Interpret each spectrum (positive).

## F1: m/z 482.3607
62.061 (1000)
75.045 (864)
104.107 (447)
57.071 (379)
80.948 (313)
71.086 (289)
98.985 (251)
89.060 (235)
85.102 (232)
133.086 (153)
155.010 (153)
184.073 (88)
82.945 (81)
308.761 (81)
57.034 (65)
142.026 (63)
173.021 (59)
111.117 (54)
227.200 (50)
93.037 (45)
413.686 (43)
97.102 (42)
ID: Probably LPE O-19:0, C24H52NO6P, as [M+H]+. tR 1024 s.
Annotated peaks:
  57.034 C3H5O+
  57.071 C4H9+
  62.061 C2H8NO+
  71.086 C5H11+
  75.045 C3H7O2+
  85.102 C6H13+
  97.102 C7H13+
  98.985 H4O4P+
  104.107 C5H14NO+
  111.117 C8H15+
  142.026 C2H9NO4P+
  155.010 C3H8O5P+
  173.021 C3H10O6P+
  184.073 C5H15NO4P+
  227.200 C14H27O2+

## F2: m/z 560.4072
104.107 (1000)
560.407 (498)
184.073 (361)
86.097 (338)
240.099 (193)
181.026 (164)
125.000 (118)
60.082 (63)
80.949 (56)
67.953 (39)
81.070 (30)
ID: C30H59NO6P+; most likely C30H58NO6P as [M+H]+. No structure assigned. Class: Glycerophospholipids. tR 1025 s.
Annotated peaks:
  60.082 C3H10N+
  86.097 C5H12N+
  104.107 C5H14NO+
  125.000 C2H6O4P+
  181.026 C5H10O5P+
  184.073 C5H15NO4P+
  240.099 C8H19NO5P+
  560.407 precursor

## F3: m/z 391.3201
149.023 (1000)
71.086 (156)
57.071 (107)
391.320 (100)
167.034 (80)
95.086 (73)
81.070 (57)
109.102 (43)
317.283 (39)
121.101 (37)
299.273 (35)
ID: Composition C25H43O3+; not identified further. This ion alone may not settle the call. tR 1025 s.

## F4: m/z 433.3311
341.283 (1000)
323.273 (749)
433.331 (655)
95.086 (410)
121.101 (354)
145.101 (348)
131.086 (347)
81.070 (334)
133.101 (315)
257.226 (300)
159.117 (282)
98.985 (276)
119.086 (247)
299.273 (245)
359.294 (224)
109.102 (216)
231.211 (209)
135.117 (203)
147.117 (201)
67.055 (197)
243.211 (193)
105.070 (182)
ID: Composition C27H45O4+; not identified further. tR 1028 s.
Annotated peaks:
  67.055 C5H7+
  81.070 C6H9+
  95.086 C7H11+
  105.070 C8H9+
  109.102 C8H13+
  119.086 C9H11+
  121.101 C9H13+
  131.086 C10H11+
  133.101 C10H13+
  135.117 C10H15+
  145.101 C11H13+
  147.117 C11H15+
  159.117 C12H15+
  231.211 C17H27+
  243.211 C18H27+
  257.226 C19H29+
  433.331 precursor

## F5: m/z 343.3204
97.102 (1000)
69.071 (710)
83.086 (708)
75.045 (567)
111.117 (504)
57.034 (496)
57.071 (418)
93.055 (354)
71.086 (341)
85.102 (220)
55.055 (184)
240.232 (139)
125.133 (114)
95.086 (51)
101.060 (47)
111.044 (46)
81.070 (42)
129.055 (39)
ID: Probably MG O-18:1, C21H42O3, as [M+H]+. tR 1028 s.
Annotated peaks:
  55.055 C4H7+
  57.034 C3H5O+
  57.071 C4H9+
  69.071 C5H9+
  71.086 C5H11+
  75.045 C3H7O2+
  81.070 C6H9+
  83.086 C6H11+
  85.102 C6H13+
  93.055 C3H9O3+
  95.086 C7H11+
  97.102 C7H13+
  101.060 C5H9O2+
  111.117 C8H15+
  125.133 C9H17+

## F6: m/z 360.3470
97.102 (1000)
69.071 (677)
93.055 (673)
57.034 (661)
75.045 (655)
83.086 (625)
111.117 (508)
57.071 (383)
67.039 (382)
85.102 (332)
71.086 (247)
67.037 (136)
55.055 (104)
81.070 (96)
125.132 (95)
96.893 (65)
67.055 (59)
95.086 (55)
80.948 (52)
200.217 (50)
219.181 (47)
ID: C21H46NO3+; most likely C21H42O3 as [M+NH4]+. No structure assigned. tR 1028 s.
Annotated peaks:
  55.055 C4H7+
  57.034 C3H5O+
  57.071 C4H9+
  67.055 C5H7+
  69.071 C5H9+
  71.086 C5H11+
  75.045 C3H7O2+
  81.070 C6H9+
  83.086 C6H11+
  85.102 C6H13+
  93.055 C3H9O3+
  95.086 C7H11+
  97.102 C7H13+
  111.117 C8H15+
  125.132 C9H17+

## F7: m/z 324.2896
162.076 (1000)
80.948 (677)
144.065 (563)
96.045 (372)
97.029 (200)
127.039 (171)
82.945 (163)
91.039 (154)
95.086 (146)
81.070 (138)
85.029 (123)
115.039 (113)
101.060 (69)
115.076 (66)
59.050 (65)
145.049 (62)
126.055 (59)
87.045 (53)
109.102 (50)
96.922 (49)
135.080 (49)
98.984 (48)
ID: Tentative composition C20H38NO2+. This scan alone may not settle the call. Some main peaks are unassigned, so the spectrum may be mixed. tR 1031 s.

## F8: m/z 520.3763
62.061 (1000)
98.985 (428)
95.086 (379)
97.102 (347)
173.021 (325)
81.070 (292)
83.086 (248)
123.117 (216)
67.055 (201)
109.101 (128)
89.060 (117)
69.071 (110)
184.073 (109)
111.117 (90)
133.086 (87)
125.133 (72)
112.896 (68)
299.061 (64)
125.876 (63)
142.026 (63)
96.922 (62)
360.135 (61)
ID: Probably LPE O-22:2, C27H54NO6P, as [M+H]+. tR 1031 s.
Annotated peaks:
  62.061 C2H8NO+
  67.055 C5H7+
  69.071 C5H9+
  81.070 C6H9+
  83.086 C6H11+
  95.086 C7H11+
  97.102 C7H13+
  98.985 H4O4P+
  109.101 C8H13+
  111.117 C8H15+
  123.117 C9H15+
  125.133 C9H17+
  142.026 C2H9NO4P+
  173.021 C3H10O6P+
  184.073 C5H15NO4P+

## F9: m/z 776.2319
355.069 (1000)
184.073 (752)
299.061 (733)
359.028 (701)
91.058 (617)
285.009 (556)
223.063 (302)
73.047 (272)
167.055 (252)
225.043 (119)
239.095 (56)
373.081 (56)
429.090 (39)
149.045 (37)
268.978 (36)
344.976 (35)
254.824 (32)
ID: Likely siloxane background ion. tR 1032 s.

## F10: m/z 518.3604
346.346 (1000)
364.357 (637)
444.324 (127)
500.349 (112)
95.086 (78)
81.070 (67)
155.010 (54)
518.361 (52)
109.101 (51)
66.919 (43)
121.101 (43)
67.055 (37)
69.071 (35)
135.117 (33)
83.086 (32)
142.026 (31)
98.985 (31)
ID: Composition C27H53NO6P+; not identified further. tR 1034 s.

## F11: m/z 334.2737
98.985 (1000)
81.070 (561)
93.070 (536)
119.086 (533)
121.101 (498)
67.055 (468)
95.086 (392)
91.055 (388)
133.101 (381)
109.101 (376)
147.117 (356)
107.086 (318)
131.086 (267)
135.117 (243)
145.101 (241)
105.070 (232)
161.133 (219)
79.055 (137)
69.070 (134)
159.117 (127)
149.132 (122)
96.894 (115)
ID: Composition C21H36NO2+; not identified further. tR 1035 s.
Annotated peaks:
  67.055 C5H7+
  69.070 C5H9+
  79.055 C6H7+
  81.070 C6H9+
  91.055 C7H7+
  93.070 C7H9+
  95.086 C7H11+
  105.070 C8H9+
  107.086 C8H11+
  109.101 C8H13+
  119.086 C9H11+
  121.101 C9H13+
  131.086 C10H11+
  133.101 C10H13+
  135.117 C10H15+
  145.101 C11H13+
  147.117 C11H15+
  149.132 C11H17+
  159.117 C12H15+
  161.133 C12H17+

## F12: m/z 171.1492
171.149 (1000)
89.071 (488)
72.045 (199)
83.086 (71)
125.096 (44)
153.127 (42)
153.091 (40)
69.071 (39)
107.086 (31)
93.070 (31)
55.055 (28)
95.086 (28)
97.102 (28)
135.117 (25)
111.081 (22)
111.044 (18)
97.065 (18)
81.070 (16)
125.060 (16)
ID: [M+H]+ of C9H18N2O; a weak lead is 3-Cyclohexyl-1,1-dimethylurea, CN(C)C(=O)NC1CCCCC1 or something close to it. tR 1041 s.
Annotated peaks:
  55.055 C4H7+
  69.071 C5H9+
  72.045 C3H6NO+ loss of C6H13N
  83.086 C6H11+ loss of C3H8N2O
  89.071 C3H9N2O+ loss of C6H10
  93.070 C7H9+ loss of C2H10N2O
  95.086 C7H11+ loss of C2H8N2O
  97.102 C7H13+ loss of C2H6N2O
  107.086 C8H11+ loss of CH8N2O
  111.081 C7H11O+ loss of C2H8N2
  125.096 C8H13O+ loss of CH6N2
  171.149 precursor
Candidates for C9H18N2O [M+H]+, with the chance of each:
  3-Cyclohexyl-1,1-dimethylurea, CN(C)C(=O)NC1CCCCC1: 0.31
  none of these: 0.69

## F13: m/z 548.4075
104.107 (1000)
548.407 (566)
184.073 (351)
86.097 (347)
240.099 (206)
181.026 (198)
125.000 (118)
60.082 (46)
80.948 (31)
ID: Tentatively the lipid LPC O-21:2 (C29H58NO6P, [M+H]+). tR 1041 s.
Annotated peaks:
  60.082 C3H10N+
  86.097 C5H12N+
  104.107 C5H14NO+
  125.000 C2H6O4P+
  181.026 C5H10O5P+
  184.073 C5H15NO4P+
  240.099 C8H19NO5P+
  548.407 precursor

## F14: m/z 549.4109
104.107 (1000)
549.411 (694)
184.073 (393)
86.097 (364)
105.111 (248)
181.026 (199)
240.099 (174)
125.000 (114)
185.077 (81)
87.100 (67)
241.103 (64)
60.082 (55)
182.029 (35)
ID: Tentatively the lipid LPC O-21:2 (C29H58NO6P, [M+H]+). What was isolated is the M+1 isotope of that ion. tR 1041 s.

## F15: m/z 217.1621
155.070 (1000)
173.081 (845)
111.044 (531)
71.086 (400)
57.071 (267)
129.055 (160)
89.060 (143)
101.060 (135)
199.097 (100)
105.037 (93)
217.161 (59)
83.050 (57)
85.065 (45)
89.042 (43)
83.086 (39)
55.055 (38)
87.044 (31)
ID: Fragments with one fitting formula: 71.086 C5H11+. No formula scored well. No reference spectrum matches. tR 1044 s.

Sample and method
Organism listed for the study: Bathymodiolus antarcticus|1684310
Instrument: Q Exactive
Preparation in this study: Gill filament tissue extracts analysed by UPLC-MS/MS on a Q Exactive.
Sample: material: gill filament
Title: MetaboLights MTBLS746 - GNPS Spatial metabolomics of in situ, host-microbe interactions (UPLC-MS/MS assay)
